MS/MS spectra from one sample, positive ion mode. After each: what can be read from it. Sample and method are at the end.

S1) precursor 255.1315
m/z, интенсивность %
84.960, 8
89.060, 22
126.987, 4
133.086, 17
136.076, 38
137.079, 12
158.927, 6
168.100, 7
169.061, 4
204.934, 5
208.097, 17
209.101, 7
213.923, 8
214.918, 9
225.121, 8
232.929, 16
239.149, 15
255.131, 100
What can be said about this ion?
Fragment formulas: 225.121 C9H18N2NaO3+, 136.076 C8H10NO+, 133.086 C6H13O3+, 89.060 C4H9O2+. Ion C10H20N2NaO4+, likely [M+Na]+ of C10H20N2O4; structure open. RT 116 s.

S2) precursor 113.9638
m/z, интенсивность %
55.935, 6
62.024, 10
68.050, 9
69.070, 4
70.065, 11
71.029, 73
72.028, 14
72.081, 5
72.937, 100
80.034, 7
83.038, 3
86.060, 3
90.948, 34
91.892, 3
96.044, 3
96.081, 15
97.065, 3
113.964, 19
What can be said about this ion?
Likely iron adduct ion: FeC2H4NO+. This scan alone may not settle the call. Confidence 0.95. RT 116 s.

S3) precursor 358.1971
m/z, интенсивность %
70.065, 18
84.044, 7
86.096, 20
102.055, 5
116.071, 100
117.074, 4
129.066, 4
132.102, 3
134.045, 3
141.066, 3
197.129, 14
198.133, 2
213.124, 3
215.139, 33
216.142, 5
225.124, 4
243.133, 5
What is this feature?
Main product ions: 215.139 C10H19N2O3+, 116.071 C5H10NO2+, 86.096 C5H12N+. [M+H]+ of C16H27N3O6; a weak lead is Glu-Ile-Pro, CCC(C)C(NC(=O)C(N)CCC(=O)O)C(=O)N1CCCC1C(=O)O or something close to it. Class: Carboxylic acids and derivatives. Confidence 0.51. RT 117 s.
Structure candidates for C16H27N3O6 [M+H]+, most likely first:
- Glu-Ile-Pro, CCC(C)C(NC(=O)C(N)CCC(=O)O)C(=O)N1CCCC1C(=O)O: 0.24
- Glu-Leu-Pro, CC(C)CC(NC(=O)C(N)CCC(=O)O)C(=O)N1CCCC1C(=O)O: 0.11
- other: 0.65

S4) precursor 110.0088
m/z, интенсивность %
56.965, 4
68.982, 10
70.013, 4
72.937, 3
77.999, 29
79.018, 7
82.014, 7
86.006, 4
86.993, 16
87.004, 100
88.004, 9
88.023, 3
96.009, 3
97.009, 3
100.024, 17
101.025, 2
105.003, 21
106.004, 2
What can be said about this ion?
Likely magnesium adduct ion: MgC3H4NO2+. Confidence 0.94. RT 117 s.

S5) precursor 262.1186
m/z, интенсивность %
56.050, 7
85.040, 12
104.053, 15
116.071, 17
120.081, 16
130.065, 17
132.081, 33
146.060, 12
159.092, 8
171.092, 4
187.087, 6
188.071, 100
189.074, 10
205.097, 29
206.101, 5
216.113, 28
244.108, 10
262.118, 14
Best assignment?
Assigned ions: 216.113 C12H14N3O+, 205.097 C11H13N2O2+, 188.071 C11H10NO2+, 132.081 C9H10N+, 130.065 C9H8N+, 116.071 C5H10NO2+. [M+H]+ of C13H15N3O3; a weak lead is Glycyl-tryptophan, NCC(=O)NC(Cc1c[nH]c2ccccc12)C(=O)O or something close to it. Class: Carboxylic acids and derivatives. Confidence 0.66. RT 118 s.
Structure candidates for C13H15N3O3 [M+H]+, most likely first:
- Glycyl-tryptophan, NCC(=O)NC(Cc1c[nH]c2ccccc12)C(=O)O: 0.66
- other: 0.34

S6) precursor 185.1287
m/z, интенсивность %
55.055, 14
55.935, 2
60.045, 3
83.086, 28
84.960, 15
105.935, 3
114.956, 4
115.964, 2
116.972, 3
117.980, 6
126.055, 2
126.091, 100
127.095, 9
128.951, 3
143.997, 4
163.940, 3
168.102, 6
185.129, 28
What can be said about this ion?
Best ion formula, uncertain: C9H17N2O2+. This ion alone may not settle the call. Confidence 0.62. RT 119 s.

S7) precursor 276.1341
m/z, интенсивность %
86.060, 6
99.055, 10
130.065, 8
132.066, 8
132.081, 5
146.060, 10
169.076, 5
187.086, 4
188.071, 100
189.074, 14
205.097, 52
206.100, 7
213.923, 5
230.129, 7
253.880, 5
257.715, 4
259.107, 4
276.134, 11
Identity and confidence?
Fragments: 205.097 C11H13N2O2+, 188.071 C11H10NO2+, 146.060 C9H8NO+, 99.055 C4H7N2O+. Likely Alanyl-tryptophan, CC(N)C(=O)NC(Cc1c[nH]c2ccccc12)C(=O)O or a close isomer (C14H17N3O3, [M+H]+). Class: Carboxylic acids and derivatives. Confidence 0.72. RT 119 s.
Structure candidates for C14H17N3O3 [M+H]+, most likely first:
- Alanyl-tryptophan, CC(N)C(=O)NC(Cc1c[nH]c2ccccc12)C(=O)O: 0.72
- other: 0.28

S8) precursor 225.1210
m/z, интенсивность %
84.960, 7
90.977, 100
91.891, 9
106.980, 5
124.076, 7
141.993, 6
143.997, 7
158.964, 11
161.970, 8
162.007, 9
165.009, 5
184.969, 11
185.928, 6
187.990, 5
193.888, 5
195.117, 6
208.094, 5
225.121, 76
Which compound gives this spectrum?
The ion is C9H18N2NaO3+. This ion alone may not settle the call. Much of the strong signal is not assigned to this ion. RT 121 s.

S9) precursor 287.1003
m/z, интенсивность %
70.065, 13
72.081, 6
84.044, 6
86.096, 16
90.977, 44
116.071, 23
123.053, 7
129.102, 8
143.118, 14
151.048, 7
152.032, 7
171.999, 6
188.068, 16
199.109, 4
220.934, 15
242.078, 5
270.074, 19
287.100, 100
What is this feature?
Peaks explained: 270.074 C13H13NNaO4+, 188.068 C9H11NNaO2+, 116.071 C5H10NO2+, 86.096 C5H12N+. The ion is C13H16N2NaO4+. Class: Carboxylic acids and derivatives. Confidence 0.93. RT 123 s.

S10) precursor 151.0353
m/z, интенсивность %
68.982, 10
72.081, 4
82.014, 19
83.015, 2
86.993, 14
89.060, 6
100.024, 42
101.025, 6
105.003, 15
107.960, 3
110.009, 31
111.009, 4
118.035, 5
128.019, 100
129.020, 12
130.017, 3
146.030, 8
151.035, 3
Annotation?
Likely magnesium adduct ion: MgC5H7N2O2+. Confidence 0.79. RT 124 s.

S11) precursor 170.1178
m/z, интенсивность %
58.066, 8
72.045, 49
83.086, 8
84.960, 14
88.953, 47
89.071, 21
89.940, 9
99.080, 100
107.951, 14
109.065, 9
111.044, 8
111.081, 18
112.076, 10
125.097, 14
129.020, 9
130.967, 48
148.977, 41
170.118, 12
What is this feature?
Assigned ions: 111.081 C7H11O+, 99.080 C6H11O+, 72.045 C3H6NO+. Ion C9H16NO2+, likely [M+H]+ of C9H15NO2; structure open. RT 125 s.

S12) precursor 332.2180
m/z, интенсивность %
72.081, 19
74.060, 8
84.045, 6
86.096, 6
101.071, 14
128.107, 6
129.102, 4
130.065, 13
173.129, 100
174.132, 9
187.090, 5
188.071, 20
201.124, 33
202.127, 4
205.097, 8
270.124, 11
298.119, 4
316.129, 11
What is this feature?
Fragments: 201.124 C9H17N2O3+, 173.129 C8H17N2O2+, 101.071 C4H9N2O+, 72.081 C4H10N+. Ion C15H30N3O5+, likely [M+H]+ of C15H29N3O5; structure open. Confidence 0.94. RT 128 s.
Structure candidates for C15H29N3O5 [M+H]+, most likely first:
- Thr-Val-Leu, CC(C)CC(NC(=O)C(NC(=O)C(N)C(C)O)C(C)C)C(=O)O: 0.21
- Thr-Val-Ile, CCC(C)C(NC(=O)C(NC(=O)C(N)C(C)O)C(C)C)C(=O)O: 0.09
- other: 0.70

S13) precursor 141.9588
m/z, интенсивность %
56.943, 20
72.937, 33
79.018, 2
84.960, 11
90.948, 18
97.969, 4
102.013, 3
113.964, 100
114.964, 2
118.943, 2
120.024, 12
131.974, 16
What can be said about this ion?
Reads as inorganic or metal-containing ion. Confidence 0.80. RT 129 s.

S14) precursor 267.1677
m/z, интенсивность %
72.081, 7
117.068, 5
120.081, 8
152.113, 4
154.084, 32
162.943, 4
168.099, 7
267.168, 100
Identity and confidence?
[M+Na]+ of C12H24N2O3; a weak lead is Leucylleucine, CC(C)CC(N)C(=O)NC(CC(C)C)C(=O)O or something close to it. Class: Carboxylic acids and derivatives. This scan alone may not settle the call. Confidence 0.53. RT 129 s.
Structure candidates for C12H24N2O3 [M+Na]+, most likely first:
- Leucylleucine, CC(C)CC(N)C(=O)NC(CC(C)C)C(=O)O: 0.23
- Isoleucylisoleucine, CCC(C)C(N)C(=O)NC(C(=O)O)C(C)CC: 0.14
- H-Ile-Leu-OH, CCC(C)C(N)C(=O)NC(CC(C)C)C(=O)O: 0.11
- H-Leu-Ile-OH, CCC(C)C(NC(=O)C(N)CC(C)C)C(=O)O: 0.04
- other: 0.48

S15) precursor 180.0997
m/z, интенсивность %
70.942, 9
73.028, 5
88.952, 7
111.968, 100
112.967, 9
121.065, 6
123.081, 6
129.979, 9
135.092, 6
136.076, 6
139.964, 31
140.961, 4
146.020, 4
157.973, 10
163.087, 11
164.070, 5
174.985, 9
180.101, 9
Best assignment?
The ion is C8H15NNaO2+. This ion alone may not settle the call. Much of the strong signal is not assigned to this ion. RT 130 s.

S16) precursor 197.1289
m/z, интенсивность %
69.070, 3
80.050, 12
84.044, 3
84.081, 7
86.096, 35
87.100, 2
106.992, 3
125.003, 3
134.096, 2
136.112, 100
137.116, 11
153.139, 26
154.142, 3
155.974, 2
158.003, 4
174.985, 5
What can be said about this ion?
Fragments: 153.139 C9H17N2+, 136.112 C9H14N+, 86.096 C5H12N+, 84.081 C5H10N+, 80.050 C5H6N+. Best ion formula, uncertain: C10H17N2O2+. Possibly formed in the source. Confidence 0.71. RT 131 s.

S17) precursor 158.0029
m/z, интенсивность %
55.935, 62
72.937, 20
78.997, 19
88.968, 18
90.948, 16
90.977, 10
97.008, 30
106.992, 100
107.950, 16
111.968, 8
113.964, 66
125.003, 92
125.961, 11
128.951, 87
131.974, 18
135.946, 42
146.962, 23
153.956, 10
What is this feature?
Likely iron adduct ion: FeC5H10O2+. This scan alone may not settle the call. Confidence 0.95. RT 135 s.

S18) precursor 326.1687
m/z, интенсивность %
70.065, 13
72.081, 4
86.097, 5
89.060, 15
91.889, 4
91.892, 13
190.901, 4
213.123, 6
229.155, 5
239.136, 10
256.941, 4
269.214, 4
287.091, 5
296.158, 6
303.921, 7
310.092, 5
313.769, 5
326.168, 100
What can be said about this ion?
The ion is C13H25N3NaO5+. This scan alone may not settle the call. RT 135 s.

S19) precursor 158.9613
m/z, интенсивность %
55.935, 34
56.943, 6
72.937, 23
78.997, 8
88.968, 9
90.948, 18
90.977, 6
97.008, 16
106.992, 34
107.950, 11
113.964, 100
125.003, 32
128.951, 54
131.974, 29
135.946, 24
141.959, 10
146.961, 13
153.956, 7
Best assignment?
Reads as inorganic or metal-containing ion. Confidence 0.80. RT 136 s.

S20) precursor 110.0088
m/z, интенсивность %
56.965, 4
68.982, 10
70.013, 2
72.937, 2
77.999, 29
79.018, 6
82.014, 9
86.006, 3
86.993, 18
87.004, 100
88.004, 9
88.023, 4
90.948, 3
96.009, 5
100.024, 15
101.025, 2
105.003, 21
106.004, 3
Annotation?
Likely magnesium adduct ion: MgC3H4NO2+. Confidence 0.94. RT 138 s.

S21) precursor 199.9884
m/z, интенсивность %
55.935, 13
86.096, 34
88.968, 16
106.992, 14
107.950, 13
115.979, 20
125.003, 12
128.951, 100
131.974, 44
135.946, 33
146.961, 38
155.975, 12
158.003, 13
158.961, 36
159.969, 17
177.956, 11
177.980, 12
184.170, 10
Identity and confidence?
Reads as inorganic or metal-containing ion. Confidence 0.80. RT 140 s.

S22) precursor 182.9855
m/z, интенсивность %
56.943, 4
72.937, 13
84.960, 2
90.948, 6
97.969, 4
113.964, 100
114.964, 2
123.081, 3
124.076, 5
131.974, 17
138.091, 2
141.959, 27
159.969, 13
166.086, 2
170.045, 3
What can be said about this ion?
Reads as inorganic or metal-containing ion. Confidence 0.80. RT 146 s.

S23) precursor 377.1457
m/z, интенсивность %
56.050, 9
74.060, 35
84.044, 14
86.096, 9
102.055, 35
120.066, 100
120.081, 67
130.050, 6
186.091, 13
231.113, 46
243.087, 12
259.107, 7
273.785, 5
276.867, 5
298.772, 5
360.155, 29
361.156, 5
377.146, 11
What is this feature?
Tentatively Riboflavin, Cc1cc2nc3c(=O)[nH]c(=O)nc-3n(CC(O)C(O)C(O)CO)c2cc1C (C17H20N4O6, [M+H]+). Class: Pteridines and derivatives. This scan alone may not settle the call. Confidence 0.64. RT 148 s.
Structure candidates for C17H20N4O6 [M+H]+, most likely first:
- Riboflavin, Cc1cc2nc3c(=O)[nH]c(=O)nc-3n(CC(O)C(O)C(O)CO)c2cc1C: 0.64
- Cc1cccc2c1nc1c(=O)n(C)c(=O)nc-1n2CC(O)C(O)C(O)CO: 0.06
- Cc1cc2nc3[nH]c(=O)n(CC(O)C(O)C(O)CO)c(=O)c3nc2cc1C: 0.06
- Cc1cc2nc(-c3nnco3)c(=O)n(CC(O)C(O)C(O)CO)c2cc1C: 0.05
- other: 0.19

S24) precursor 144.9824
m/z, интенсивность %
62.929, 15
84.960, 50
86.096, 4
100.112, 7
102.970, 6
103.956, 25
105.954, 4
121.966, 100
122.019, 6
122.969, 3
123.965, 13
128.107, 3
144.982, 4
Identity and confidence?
Reads as inorganic or metal-containing ion. Confidence 0.80. RT 149 s.

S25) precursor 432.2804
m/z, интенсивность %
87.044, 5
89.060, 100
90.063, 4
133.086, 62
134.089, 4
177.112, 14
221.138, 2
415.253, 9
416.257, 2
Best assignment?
Peaks explained: 415.253 C18H39O10+, 177.112 C8H17O4+, 133.086 C6H13O3+, 89.060 C4H9O2+, 87.044 C4H7O2+. Likely Nonaethylene glycol, OCCOCCOCCOCCOCCOCCOCCOCCOCCO (C18H38O10, [M+NH4]+). Class: Organooxygen compounds. Confidence 0.88. RT 150 s.
Structure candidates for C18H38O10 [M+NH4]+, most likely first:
- Nonaethylene glycol, OCCOCCOCCOCCOCCOCCOCCOCCOCCO: 0.88
- other: 0.12

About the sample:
Species: Homo sapiens
Acquired on: Q Exactive
Study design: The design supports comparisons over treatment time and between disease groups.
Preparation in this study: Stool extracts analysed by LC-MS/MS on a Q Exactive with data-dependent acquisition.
Time: week 2
Material: feces
Clinical group: ulcerative colitis
Project: Untargeted Metabolomics Samples UCSD
Keywords: untargeted metabolomics, LCMS
